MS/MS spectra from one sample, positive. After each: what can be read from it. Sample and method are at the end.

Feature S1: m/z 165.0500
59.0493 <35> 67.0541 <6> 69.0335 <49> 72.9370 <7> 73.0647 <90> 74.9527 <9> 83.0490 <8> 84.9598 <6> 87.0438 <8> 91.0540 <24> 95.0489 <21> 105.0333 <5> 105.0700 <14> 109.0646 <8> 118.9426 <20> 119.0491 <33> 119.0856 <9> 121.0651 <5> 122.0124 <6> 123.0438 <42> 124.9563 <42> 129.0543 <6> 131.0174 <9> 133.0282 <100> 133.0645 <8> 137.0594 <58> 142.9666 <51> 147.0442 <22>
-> Fragments with one fitting formula: 129.0543 C6H9O3+, 105.0700 C8H9+, 87.0438 C4H7O2+. RT = 329 s

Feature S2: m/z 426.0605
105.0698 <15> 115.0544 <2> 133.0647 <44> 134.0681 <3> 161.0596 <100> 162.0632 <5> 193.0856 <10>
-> Ranked ion formulas (unconfirmed): C16H16N3O9S+, score 0.22. Fragments with one fitting formula: 105.0698 C8H9+. RT = 329 s

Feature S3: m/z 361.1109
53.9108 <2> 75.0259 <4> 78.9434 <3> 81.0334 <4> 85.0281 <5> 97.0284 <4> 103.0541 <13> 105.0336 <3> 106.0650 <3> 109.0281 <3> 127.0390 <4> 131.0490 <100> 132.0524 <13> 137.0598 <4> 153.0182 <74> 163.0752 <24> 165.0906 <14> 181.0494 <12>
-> Best ion formula, uncertain: C13H22NaO10+. The call may need more than this one scan. RT = 329 s

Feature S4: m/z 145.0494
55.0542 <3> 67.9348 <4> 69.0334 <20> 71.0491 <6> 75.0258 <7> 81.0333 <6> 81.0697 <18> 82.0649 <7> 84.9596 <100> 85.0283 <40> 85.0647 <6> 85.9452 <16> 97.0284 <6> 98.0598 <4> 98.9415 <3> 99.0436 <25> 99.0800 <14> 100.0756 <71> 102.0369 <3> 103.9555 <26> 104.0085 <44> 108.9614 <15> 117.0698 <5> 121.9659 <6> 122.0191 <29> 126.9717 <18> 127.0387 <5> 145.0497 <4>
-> Best ion formula, uncertain: C6H9O4+. Some main peaks are unassigned, so the spectrum may be mixed. RT = 330 s

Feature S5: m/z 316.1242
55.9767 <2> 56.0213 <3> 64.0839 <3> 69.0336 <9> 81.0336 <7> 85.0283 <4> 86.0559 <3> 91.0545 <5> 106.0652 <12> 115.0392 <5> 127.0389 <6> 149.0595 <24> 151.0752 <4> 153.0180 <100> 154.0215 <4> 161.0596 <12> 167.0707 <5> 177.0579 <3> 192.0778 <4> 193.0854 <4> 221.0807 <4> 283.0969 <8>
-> Fragments with one fitting formula: 106.0652 C7H8N+, 81.0336 C5H5O+, 69.0336 C4H5O+. RT = 332 s

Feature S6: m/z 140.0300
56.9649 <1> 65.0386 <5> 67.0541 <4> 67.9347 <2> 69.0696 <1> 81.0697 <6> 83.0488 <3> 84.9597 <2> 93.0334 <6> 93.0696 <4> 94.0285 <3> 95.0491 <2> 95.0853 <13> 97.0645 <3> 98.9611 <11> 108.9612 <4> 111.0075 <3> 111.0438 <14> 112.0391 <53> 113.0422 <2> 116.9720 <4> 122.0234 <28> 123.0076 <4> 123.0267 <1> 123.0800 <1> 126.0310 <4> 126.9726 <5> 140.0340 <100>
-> Fragments with one fitting formula: 93.0334 C6H5O+, 67.0541 C5H7+, 65.0386 C5H5+. RT = 334 s

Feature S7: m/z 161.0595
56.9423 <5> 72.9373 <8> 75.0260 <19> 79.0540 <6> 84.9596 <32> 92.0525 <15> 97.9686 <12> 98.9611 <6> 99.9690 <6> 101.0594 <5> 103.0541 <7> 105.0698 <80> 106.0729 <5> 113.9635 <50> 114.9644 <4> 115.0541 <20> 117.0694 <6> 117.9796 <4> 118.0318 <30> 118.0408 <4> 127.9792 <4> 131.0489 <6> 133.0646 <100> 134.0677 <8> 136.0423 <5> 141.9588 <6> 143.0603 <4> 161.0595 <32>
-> Best ion formula, uncertain: C10H9O2+. RT = 339 s

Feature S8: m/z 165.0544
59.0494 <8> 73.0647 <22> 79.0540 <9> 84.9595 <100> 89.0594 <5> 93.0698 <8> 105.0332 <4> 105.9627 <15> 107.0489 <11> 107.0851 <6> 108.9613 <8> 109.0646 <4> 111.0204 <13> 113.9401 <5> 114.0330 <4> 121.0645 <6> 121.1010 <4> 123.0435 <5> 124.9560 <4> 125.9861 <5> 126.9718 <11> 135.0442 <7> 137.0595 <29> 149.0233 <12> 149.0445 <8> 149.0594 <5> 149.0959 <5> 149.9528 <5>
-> Main product ions: 149.0233 C8H5O3+, 137.0595 C8H9O2+, 135.0442 C8H7O2+, 107.0489 C7H7O+, 93.0698 C7H9+, 79.0540 C6H7+. Ion formula C9H9O3+; adduct and structure open. Some main peaks are unassigned, so the spectrum may be mixed. RT = 343 s

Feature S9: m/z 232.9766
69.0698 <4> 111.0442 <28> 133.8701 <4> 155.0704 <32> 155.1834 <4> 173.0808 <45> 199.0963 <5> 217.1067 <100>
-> Unknown. RT = 343 s

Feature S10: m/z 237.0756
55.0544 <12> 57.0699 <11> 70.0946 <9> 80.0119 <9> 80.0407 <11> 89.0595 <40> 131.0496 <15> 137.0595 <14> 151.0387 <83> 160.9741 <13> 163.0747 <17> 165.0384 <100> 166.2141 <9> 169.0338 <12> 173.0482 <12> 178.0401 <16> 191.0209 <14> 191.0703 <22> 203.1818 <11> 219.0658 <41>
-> Fragments: 219.0658 C12H11O4+, 191.0703 C11H11O3+, 163.0747 C10H11O2+, 151.0387 C8H7O3+, 131.0496 C9H7O+, 89.0595 C4H9O2+. C12H13O5+; most likely C12H12O5 as [M+H]+. No structure assigned. RT = 345 s

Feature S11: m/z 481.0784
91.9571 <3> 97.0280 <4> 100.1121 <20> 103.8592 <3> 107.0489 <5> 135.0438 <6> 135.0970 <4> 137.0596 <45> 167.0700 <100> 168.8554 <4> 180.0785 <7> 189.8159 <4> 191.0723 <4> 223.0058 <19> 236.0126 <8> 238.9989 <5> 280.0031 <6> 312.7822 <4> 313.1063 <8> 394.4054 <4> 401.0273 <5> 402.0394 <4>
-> Fragments with one fitting formula: 107.0489 C7H7O+, 100.1121 C6H14N+. RT = 352 s

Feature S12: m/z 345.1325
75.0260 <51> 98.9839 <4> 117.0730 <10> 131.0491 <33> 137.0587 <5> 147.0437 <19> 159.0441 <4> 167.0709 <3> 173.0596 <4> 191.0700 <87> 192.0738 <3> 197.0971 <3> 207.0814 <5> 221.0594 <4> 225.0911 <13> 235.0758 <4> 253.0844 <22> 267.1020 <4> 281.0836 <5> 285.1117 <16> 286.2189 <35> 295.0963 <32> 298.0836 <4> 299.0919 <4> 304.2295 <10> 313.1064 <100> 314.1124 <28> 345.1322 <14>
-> Best ion formula, uncertain: C19H21O6+. RT = 363 s

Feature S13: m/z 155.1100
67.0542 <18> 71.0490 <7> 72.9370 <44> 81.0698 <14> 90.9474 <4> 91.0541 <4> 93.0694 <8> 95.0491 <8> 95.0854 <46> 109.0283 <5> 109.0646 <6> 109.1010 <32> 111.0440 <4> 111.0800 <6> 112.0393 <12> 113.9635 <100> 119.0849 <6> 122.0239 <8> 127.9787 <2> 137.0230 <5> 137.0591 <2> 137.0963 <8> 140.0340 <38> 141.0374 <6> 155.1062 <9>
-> No confident match or formula. RT = 365 s

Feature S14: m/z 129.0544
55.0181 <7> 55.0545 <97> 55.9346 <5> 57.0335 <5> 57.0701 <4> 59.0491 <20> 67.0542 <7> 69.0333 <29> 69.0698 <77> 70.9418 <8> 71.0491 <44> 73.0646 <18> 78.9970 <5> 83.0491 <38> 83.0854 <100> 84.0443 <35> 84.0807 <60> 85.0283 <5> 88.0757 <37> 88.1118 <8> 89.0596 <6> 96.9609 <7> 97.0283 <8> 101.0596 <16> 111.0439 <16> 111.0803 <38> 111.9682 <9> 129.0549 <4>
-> Mass differences fit CO to 101.0596, CH2O2 to 83.0491, C2H4O2 to 69.0333, C2H2O3 to 55.0545. Fragments with one fitting formula: 84.0443 C4H6NO+, 83.0491 C5H7O+, 73.0646 C4H9O+, 71.0491 C4H7O+, 69.0698 C5H9+, 69.0333 C4H5O+, 59.0491 C3H7O+, 55.0545 C4H7+. Often a marker: 84.0443 (glutamate or glutamine fragment); isomers are possible. RT = 366 s

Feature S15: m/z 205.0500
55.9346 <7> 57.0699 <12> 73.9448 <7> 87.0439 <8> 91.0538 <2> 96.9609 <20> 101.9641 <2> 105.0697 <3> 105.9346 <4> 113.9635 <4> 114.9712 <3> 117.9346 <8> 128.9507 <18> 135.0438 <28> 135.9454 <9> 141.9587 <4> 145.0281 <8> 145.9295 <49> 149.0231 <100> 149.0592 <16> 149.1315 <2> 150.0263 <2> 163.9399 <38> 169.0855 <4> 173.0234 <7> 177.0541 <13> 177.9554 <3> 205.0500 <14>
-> Fragments: 177.0541 C10H9O3+, 149.0592 C9H9O2+, 149.0231 C8H5O3+, 135.0438 C8H7O2+. Best ion formula, uncertain: C11H9O4+. RT = 367 s

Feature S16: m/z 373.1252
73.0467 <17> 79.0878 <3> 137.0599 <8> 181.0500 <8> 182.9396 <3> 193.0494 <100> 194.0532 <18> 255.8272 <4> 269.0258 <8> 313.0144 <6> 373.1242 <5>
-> Reads as siloxane background ion. A better scan would help confirm this. RT = 368 s

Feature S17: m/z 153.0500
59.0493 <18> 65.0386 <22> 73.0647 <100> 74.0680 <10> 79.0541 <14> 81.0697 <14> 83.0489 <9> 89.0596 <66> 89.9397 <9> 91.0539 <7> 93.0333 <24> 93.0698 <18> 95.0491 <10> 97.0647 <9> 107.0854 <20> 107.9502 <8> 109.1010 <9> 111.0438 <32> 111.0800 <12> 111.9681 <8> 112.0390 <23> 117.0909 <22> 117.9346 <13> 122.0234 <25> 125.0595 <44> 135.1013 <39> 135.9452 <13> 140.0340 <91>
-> Fragments with one fitting formula: 93.0698 C7H9+, 83.0489 C5H7O+, 65.0386 C5H5+. RT = 368 s

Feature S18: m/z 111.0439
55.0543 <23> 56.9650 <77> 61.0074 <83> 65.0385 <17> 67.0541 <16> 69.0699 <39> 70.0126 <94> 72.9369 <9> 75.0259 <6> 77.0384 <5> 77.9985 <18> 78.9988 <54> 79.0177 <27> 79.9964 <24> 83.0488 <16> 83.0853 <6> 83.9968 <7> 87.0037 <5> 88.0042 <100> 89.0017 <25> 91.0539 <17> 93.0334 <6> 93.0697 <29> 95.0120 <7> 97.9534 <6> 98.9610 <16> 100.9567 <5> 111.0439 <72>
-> Ion formula C6H7O2+; adduct and structure open. May be an in-source fragment. Some main peaks are unassigned, so the spectrum may be mixed. RT = 373 s

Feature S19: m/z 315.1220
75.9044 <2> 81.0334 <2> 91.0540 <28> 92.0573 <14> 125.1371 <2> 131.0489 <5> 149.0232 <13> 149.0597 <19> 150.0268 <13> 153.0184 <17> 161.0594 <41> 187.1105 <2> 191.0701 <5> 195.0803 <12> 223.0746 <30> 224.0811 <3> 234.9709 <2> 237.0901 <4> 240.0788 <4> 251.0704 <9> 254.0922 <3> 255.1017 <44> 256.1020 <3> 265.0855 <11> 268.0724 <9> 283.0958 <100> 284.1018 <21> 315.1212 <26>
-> C18H19O5+; most likely C18H18O5 as [M+H]+. No structure assigned. RT = 373 s

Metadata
Organisms in the study include: Bacteria, Fungi
Mass spectrometer: Q Exactive Plus
Preparation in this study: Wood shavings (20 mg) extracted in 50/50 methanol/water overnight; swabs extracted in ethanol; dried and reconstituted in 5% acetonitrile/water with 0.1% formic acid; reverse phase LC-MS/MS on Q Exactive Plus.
Method: reverse phase LC-MS/MS, Q Exactive Plus
Material: wood shavings extract
Study: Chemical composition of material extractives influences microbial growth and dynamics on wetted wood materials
